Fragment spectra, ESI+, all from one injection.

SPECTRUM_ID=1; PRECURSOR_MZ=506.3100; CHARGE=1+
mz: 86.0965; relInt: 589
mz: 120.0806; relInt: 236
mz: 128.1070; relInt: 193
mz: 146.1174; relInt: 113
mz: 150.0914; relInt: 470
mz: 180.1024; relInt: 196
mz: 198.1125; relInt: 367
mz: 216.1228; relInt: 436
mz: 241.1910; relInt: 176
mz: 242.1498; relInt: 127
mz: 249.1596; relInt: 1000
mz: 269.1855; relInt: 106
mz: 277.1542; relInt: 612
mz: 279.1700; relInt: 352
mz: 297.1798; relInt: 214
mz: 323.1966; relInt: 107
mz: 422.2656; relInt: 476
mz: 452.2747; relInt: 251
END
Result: Low-mass fragments fit 120.0806 C8H10N+, 86.0965 C5H12N+. Commonly read as 120.0806 (phenylalanine immonium), 86.0965 (leucine or isoleucine immonium), though other structures fit. No confident formula. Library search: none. Elutes at 157 s.

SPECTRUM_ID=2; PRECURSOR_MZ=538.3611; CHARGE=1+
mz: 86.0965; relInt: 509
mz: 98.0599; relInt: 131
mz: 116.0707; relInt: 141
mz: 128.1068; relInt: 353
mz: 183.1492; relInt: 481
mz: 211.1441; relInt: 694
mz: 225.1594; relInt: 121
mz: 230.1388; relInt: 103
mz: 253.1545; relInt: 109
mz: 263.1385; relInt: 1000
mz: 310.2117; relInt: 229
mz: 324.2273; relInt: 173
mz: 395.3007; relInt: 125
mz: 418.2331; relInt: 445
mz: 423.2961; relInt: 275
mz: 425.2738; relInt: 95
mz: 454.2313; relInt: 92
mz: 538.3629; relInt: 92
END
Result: Low-mass fragments fit 116.0707 C5H10NO2+, 86.0965 C5H12N+. Commonly read as 86.0965 (leucine or isoleucine immonium), though other structures fit. No confident formula. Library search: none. Elutes at 159 s.

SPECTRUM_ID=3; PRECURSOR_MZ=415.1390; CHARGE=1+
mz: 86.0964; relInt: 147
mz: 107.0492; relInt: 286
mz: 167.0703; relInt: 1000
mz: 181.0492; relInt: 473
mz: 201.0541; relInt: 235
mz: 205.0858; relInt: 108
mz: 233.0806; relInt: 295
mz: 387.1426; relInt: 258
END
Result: Precursor loses CO to 387.1426. Low-mass fragments fit 86.0964 C5H12N+. Tentative formulas, best first: C23H19N4O4+ (95% of fragment height). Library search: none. Elutes at 179 s.

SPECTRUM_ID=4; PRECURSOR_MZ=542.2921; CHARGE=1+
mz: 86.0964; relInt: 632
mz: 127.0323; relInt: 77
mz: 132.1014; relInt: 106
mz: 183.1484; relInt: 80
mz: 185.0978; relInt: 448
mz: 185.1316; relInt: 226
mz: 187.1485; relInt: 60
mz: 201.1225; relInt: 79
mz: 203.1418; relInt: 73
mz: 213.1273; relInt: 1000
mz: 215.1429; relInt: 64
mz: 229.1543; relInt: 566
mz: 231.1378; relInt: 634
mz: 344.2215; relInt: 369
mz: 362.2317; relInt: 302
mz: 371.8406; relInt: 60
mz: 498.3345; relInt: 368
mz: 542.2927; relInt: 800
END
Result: Low-mass fragments fit 86.0964 C5H12N+. Commonly read as 86.0964 (leucine or isoleucine immonium), though other structures fit. No confident formula. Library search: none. Elutes at 180 s.

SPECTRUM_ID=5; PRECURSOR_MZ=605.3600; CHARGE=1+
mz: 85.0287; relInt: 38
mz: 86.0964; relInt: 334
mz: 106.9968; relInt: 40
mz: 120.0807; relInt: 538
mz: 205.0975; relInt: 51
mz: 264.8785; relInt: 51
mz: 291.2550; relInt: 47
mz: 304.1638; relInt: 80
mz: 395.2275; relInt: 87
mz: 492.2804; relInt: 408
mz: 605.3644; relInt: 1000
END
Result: Low-mass fragments fit 120.0807 C8H10N+, 86.0964 C5H12N+, 85.0287 C4H5O2+. Commonly read as 120.0807 (phenylalanine immonium), 86.0964 (leucine or isoleucine immonium), though other structures fit. No confident formula. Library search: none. Elutes at 182 s.

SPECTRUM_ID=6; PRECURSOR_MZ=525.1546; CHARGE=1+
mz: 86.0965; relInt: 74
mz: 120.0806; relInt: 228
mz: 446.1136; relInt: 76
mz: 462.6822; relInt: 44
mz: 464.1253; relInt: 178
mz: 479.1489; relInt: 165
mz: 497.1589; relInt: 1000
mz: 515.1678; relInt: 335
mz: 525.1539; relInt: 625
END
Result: Precursor loses CO to 497.1589, CH2O2 to 479.1489. Low-mass fragments fit 120.0806 C8H10N+, 86.0965 C5H12N+. Commonly read as 120.0806 (phenylalanine immonium), though other structures fit. No confident formula. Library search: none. Elutes at 192 s.

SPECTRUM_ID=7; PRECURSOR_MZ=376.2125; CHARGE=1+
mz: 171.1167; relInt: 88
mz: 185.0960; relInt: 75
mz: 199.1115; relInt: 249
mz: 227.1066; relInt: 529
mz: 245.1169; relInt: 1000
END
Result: Tentative composition C21H30NO5+. Confidence 0.79. Elutes at 212 s.
Peak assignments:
245.1169 = C15H17O3+
227.1066 = C15H15O2+
199.1115 = C14H15O+
185.0960 = C13H13O+
171.1167 = C13H15+

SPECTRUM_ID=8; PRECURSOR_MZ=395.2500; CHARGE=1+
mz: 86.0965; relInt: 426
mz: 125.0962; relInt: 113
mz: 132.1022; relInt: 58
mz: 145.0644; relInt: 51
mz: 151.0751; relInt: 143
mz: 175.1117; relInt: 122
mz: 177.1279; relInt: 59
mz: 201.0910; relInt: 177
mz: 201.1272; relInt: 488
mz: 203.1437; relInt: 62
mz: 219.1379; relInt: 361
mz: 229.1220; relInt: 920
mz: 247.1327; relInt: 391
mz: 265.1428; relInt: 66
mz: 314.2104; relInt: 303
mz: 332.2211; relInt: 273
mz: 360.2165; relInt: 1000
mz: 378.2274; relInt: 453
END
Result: Low-mass fragments fit 132.1022 C6H14NO2+, 86.0965 C5H12N+. Commonly read as 86.0965 (leucine or isoleucine immonium), though other structures fit. Tentative formulas, best first: C19H36N2NaO5+ (76% of fragment height). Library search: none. Elutes at 215 s.

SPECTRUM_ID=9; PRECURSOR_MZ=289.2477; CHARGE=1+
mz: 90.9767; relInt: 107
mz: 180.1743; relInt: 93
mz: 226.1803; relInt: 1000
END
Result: Tentative composition C15H33N2O3+. Confidence 0.50. Elutes at 225 s.
Peak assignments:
226.1803 = C13H24NO2+ (C2H9NO lost)
180.1743 = C12H22N+

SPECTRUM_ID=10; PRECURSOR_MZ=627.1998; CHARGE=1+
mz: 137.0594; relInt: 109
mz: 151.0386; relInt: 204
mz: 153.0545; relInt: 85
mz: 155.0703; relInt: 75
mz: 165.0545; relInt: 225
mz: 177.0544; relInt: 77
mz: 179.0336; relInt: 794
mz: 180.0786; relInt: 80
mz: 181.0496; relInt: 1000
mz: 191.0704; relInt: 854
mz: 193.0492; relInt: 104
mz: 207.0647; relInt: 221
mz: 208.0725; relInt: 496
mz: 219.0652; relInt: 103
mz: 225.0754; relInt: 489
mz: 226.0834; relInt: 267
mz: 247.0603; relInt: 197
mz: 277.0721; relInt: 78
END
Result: Tentative formulas, best first: C39H31O8+ (97% of fragment height); C20H40N2O18P+ (100% of fragment height). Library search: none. Elutes at 226 s.

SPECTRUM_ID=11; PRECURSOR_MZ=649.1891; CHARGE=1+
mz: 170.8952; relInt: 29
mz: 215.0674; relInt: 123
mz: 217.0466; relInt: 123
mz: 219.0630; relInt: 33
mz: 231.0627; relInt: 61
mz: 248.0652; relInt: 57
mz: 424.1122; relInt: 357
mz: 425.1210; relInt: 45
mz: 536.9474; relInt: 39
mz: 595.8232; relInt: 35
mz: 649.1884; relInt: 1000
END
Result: C32H34NaO13+; most likely C32H34O13 as [M+Na]+. No structure assigned. Confidence 0.80. Elutes at 226 s.
Chance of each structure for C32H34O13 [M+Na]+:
0.15 COc1cc(C(=O)C(CO)Oc2c(OC)cc(C3Oc4c(OC)cc(C=CC(=O)O)cc4C3CO)cc2OC)cc(OC)c1O (in silico)
0.85 something else
Peak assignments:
649.1884 = precursor
424.1122 = C21H21NaO8+•
248.0652 = C11H13NaO5+•
231.0627 = C11H12NaO4+
219.0630 = C10H12NaO4+
217.0466 = C10H10NaO4+
215.0674 = C11H12NaO3+

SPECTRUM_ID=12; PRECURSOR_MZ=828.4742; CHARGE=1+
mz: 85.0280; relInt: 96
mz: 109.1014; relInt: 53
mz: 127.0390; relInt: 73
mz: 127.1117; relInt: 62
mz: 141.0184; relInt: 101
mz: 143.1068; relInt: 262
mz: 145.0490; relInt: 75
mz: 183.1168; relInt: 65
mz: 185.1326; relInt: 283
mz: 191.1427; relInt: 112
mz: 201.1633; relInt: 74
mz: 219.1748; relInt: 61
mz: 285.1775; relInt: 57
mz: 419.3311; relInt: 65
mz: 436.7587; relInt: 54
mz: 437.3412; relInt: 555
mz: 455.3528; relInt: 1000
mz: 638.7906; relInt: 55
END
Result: C42H70NO15+; most likely C42H66O15 as [M+NH4]+. No structure assigned. Confidence 0.89. Elutes at 234 s.
Peak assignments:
455.3528 = C30H47O3+
437.3412 = C30H45O2+
419.3311 = C30H43O+
219.1748 = C15H23O+
201.1633 = C15H21+
191.1427 = C13H19O+
185.1326 = C14H17+
183.1168 = C14H15+
145.0490 = C6H9O4+
143.1068 = C8H15O2+
141.0184 = C6H5O4+
127.1117 = C8H15O+
127.0390 = C6H7O3+
109.1014 = C8H13+
85.0280 = C4H5O2+

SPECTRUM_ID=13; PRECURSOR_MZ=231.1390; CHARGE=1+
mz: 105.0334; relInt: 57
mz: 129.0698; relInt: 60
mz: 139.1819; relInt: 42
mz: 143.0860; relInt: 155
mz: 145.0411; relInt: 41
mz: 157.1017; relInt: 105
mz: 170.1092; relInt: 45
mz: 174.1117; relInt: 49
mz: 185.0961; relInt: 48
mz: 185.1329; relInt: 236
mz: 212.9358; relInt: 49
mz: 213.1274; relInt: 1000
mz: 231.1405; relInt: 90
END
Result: C15H19O2+; most likely C15H18O2 as [M+H]+. No structure assigned. Confidence 0.70. Elutes at 267 s.
Peak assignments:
231.1405 = precursor
213.1274 = C15H17O+ (H2O lost)
185.1329 = C14H17+ (CH2O2 lost)
185.0961 = C13H13O+ (C2H6O lost)
157.1017 = C12H13+ (C3H6O2 lost)
143.0860 = C11H11+ (C4H8O2 lost)
129.0698 = C10H9+
105.0334 = C7H5O+

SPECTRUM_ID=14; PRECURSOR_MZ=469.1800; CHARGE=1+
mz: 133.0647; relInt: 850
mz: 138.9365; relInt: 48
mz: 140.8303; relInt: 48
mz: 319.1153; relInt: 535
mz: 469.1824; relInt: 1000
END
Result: Tentative composition C24H30NaO8+. This scan alone may not settle the call. Confidence 0.78. Elutes at 273 s.
Peak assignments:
469.1824 = precursor
319.1153 = C15H20NaO6+
133.0647 = C9H9O+

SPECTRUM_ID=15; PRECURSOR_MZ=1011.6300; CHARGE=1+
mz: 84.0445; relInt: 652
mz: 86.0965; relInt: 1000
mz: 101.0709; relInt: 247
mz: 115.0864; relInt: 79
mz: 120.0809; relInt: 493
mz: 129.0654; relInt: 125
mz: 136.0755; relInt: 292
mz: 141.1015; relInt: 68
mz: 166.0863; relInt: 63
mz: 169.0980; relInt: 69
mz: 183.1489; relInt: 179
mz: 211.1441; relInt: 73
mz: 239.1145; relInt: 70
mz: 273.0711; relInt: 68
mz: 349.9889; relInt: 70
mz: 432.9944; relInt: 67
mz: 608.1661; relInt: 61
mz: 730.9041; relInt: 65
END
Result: Low-mass fragments fit 129.0654 C5H9N2O2+, 120.0809 C8H10N+, 115.0864 C5H11N2O+, 101.0709 C4H9N2O+, 86.0965 C5H12N+, 84.0445 C4H6NO+. Commonly read as 120.0809 (phenylalanine immonium), 86.0965 (leucine or isoleucine immonium), 84.0445 (glutamate or glutamine fragment), though other structures fit. No confident formula. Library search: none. Elutes at 298 s.

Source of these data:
Organism or sample type: Zea mays
Acquired on: Q-Exactive
Preparation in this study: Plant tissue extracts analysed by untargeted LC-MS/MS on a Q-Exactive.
Time: time point T1
Material: seed
Treatment: uninoculated control
Data set: Corn Time Laps II
Keywords: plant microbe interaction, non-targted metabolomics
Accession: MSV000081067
